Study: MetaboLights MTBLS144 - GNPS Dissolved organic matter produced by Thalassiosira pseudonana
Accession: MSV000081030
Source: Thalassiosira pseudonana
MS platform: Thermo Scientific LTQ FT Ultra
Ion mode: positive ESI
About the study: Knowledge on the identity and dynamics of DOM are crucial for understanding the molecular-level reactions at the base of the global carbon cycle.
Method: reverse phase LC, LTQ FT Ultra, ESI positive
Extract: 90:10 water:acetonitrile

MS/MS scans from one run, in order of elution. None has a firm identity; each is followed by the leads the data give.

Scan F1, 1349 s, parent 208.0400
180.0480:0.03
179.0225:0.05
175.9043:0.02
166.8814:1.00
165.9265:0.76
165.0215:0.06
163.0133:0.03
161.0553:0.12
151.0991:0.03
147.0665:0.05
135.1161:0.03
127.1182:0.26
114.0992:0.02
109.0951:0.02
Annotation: Likely inorganic or metal-containing ion. This scan alone may not settle the call. Confidence 0.77.

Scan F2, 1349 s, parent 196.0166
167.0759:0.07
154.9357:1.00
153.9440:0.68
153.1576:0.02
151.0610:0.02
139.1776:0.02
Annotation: Likely inorganic or metal-containing ion. Confidence 0.80.

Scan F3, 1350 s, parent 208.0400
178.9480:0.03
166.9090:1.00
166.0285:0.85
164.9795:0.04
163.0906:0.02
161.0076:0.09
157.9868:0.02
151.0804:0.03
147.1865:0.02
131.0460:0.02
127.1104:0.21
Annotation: Likely inorganic or metal-containing ion. This scan alone may not settle the call. Confidence 0.71.

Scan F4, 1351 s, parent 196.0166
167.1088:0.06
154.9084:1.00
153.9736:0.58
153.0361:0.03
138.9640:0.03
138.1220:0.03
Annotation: Likely inorganic or metal-containing ion. This scan alone may not settle the call. Confidence 0.78.

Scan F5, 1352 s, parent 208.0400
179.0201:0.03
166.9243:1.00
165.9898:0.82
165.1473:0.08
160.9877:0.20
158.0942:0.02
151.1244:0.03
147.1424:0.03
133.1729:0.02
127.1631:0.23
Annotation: Likely inorganic or metal-containing ion. This scan alone may not settle the call. Confidence 0.78.

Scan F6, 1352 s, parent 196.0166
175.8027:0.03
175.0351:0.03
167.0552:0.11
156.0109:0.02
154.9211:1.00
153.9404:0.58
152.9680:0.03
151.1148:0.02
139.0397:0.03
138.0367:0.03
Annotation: Likely inorganic or metal-containing ion. This scan alone may not settle the call. Confidence 0.78.

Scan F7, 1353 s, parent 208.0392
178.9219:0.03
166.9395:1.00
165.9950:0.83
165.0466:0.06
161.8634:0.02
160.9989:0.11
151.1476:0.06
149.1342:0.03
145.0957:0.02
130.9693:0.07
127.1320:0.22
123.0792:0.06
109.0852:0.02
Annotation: Likely inorganic or metal-containing ion. This scan alone may not settle the call. Confidence 0.75.

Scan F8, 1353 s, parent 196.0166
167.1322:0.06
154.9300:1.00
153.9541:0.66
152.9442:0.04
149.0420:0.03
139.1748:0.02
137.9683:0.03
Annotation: Likely inorganic or metal-containing ion. This scan alone may not settle the call. Confidence 0.78.

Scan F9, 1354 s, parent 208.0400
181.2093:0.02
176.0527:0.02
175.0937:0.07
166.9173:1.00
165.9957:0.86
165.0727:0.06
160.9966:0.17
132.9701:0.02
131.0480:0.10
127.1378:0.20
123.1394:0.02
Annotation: Likely inorganic or metal-containing ion. This scan alone may not settle the call. Confidence 0.61.

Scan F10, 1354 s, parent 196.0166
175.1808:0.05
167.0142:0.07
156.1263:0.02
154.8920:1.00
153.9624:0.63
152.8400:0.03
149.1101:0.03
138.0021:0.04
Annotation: Likely inorganic or metal-containing ion. This scan alone may not settle the call. Confidence 0.65.

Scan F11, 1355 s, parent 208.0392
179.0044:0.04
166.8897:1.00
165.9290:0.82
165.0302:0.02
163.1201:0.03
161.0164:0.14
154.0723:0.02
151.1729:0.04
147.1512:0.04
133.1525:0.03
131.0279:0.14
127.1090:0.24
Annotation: Likely inorganic or metal-containing ion. This scan alone may not settle the call. Confidence 0.74.

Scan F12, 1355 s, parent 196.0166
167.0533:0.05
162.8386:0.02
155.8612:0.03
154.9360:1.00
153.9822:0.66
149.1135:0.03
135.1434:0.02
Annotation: Likely inorganic or metal-containing ion. This scan alone may not settle the call. Confidence 0.77.

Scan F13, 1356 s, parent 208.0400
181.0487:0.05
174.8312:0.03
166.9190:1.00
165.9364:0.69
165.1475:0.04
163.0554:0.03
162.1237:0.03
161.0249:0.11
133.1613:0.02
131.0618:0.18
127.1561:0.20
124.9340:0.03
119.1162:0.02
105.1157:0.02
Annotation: Likely inorganic or metal-containing ion. This scan alone may not settle the call. Confidence 0.78.

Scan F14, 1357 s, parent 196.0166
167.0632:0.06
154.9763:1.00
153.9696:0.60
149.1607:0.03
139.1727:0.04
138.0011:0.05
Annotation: Likely inorganic or metal-containing ion. This scan alone may not settle the call. Confidence 0.72.

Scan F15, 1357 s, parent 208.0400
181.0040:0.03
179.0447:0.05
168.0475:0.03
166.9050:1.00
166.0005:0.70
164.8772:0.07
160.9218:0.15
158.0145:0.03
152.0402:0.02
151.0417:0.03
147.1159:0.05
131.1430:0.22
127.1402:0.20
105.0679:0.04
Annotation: Likely inorganic or metal-containing ion. This scan alone may not settle the call. Confidence 0.78.

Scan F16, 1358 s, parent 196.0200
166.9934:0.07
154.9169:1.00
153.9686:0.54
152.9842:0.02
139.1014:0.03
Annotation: Likely inorganic or metal-containing ion. Confidence 0.80.
